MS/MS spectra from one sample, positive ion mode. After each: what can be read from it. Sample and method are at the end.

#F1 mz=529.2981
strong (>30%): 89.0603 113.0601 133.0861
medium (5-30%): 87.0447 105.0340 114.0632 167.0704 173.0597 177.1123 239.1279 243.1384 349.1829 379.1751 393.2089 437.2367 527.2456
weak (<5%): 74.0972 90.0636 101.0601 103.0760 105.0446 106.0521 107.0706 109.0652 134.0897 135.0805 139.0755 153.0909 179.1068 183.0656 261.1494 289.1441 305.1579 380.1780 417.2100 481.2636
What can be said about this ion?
By mass alone: 113.0601 C6H9O2+, 89.0603 C4H9O2+, 87.0447 C4H7O2+. Commonly read as 89.0603 (polyethylene glycol unit), though other structures fit. RT = 710 s

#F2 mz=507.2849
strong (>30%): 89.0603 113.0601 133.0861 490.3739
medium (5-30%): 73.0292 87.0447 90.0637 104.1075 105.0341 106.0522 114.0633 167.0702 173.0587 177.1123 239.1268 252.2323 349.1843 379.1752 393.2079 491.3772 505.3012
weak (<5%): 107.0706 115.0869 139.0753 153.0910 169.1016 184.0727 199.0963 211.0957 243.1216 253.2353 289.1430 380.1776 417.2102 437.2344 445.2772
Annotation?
By mass alone: 113.0601 C6H9O2+, 104.1075 C5H14NO+, 89.0603 C4H9O2+, 87.0447 C4H7O2+, 73.0292 C3H5O2+. Commonly read as 104.1075 (choline), 89.0603 (polyethylene glycol unit), though other structures fit. RT = 711 s

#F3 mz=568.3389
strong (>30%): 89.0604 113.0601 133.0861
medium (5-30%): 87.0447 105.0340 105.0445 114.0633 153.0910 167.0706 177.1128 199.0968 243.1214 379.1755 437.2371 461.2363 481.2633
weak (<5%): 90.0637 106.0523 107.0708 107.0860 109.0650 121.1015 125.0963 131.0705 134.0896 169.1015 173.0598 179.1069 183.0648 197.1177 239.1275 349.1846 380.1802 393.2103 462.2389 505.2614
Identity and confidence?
By mass alone: 113.0601 C6H9O2+, 105.0445 C6H5N2+, 89.0604 C4H9O2+, 87.0447 C4H7O2+. Commonly read as 89.0604 (polyethylene glycol unit), though other structures fit. RT = 711 s

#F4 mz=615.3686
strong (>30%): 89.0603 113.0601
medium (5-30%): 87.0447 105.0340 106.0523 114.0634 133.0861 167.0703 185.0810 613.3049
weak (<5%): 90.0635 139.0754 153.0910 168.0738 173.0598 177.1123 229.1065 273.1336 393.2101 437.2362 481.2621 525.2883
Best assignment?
By mass alone: 113.0601 C6H9O2+, 89.0603 C4H9O2+, 87.0447 C4H7O2+. Commonly read as 89.0603 (polyethylene glycol unit), though other structures fit. RT = 712 s

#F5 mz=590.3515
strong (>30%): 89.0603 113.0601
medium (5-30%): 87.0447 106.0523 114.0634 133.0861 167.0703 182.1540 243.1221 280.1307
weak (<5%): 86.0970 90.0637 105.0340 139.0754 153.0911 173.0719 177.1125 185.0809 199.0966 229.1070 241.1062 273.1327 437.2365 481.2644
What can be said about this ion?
By mass alone: 113.0601 C6H9O2+, 89.0603 C4H9O2+, 87.0447 C4H7O2+. Commonly read as 89.0603 (polyethylene glycol unit), though other structures fit. RT = 713 s

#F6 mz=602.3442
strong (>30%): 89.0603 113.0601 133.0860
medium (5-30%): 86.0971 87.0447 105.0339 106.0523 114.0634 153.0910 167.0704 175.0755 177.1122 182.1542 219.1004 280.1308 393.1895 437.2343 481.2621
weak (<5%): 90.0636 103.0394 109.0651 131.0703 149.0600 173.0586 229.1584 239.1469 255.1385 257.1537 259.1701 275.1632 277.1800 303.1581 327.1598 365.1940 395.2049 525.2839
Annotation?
By mass alone: 113.0601 C6H9O2+, 89.0603 C4H9O2+, 87.0447 C4H7O2+, 86.0971 C5H12N+. Commonly read as 89.0603 (polyethylene glycol unit), though other structures fit. RT = 713 s

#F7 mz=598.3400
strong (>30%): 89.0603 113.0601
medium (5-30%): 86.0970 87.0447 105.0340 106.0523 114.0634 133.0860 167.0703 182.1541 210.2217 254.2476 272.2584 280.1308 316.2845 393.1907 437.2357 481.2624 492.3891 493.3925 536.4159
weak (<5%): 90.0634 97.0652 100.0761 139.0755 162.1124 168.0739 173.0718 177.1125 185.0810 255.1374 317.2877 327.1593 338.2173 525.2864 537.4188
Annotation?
By mass alone: 113.0601 C6H9O2+, 89.0603 C4H9O2+, 87.0447 C4H7O2+, 86.0970 C5H12N+. Commonly read as 89.0603 (polyethylene glycol unit), though other structures fit. RT = 713 s

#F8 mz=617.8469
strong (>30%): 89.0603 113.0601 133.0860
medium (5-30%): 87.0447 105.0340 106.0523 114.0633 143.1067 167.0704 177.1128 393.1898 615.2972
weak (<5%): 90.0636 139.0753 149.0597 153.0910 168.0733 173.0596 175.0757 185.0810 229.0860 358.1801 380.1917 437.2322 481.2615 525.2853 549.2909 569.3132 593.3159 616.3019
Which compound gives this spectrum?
By mass alone: 113.0601 C6H9O2+, 89.0603 C4H9O2+, 87.0447 C4H7O2+. Commonly read as 89.0603 (polyethylene glycol unit), though other structures fit. RT = 713 s

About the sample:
Species: Theonella swinhoei
Instrument: Q Exactive
Study design: Extracts of whole Theonella swinhoei (yellow chemotype) sponge were compared with two Entotheonella-enriched cell fractions obtained by differential centrifugation. The aim is to link the sponge's polyketides and modified peptides to the Entotheonella symbiont.
Strain: yellow chemotype
Dataset: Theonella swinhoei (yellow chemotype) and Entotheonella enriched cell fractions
